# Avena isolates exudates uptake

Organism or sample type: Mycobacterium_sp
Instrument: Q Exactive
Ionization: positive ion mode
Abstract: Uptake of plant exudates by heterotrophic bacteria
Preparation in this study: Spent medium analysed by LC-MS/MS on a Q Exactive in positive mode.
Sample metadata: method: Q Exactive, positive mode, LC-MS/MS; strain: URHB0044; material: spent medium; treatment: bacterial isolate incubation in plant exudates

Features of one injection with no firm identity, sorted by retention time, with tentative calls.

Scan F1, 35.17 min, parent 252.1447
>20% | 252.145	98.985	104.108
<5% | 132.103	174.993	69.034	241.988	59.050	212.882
Low-mass fragments fit 132.103 C6H14NO2+, 104.108 C5H14NO+. Commonly read as 104.108 (choline), though other structures fit.

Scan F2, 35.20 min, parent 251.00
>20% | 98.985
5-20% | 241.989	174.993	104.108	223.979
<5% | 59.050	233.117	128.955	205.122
Likely inorganic or metal-containing ion. Estimated probability 0.80.

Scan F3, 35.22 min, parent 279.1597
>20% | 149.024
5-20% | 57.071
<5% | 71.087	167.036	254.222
Low-mass fragments fit 57.071 C4H9+.

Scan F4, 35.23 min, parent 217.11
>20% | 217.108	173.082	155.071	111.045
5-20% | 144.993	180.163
Low-mass fragments fit 155.071 C8H11O3+, 111.045 C6H7O2+.

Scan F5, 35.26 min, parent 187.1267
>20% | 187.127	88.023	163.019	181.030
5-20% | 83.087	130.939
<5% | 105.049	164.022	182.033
Low-mass fragments fit 83.087 C6H11+.

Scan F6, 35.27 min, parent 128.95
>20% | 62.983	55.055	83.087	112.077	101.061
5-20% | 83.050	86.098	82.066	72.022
Unknown.

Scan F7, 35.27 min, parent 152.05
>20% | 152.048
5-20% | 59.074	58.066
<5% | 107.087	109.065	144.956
Low-mass fragments fit 58.066 C3H8N+.

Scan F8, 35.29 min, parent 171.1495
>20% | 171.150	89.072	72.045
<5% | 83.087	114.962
Low-mass fragments fit 89.072 C3H9N2O+, 83.087 C6H11+, 72.045 C3H6NO+.

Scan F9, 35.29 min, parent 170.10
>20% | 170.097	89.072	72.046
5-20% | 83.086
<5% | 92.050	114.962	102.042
Low-mass fragments fit 83.086 C6H11+.

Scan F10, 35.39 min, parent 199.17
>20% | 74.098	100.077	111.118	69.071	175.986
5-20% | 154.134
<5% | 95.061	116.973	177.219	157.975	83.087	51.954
Low-mass fragments fit 111.118 C8H15+, 69.071 C5H9+.

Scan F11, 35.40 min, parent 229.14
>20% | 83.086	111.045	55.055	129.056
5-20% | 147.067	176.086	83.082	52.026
Low-mass fragments fit 55.055 C4H7+.

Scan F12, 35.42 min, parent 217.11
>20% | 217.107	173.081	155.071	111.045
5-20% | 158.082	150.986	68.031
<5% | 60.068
Unassigned.

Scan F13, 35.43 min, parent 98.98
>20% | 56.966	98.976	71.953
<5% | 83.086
Likely inorganic or metal-containing ion. Estimated probability 0.80.

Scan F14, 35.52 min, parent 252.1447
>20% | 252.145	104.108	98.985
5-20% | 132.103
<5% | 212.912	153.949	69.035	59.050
Low-mass fragments fit 132.103 C6H14NO2+, 104.108 C5H14NO+. Commonly read as 104.108 (choline), though other structures fit.

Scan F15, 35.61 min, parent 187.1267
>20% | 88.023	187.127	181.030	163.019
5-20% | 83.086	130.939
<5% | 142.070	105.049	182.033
Low-mass fragments fit 83.086 C6H11+.
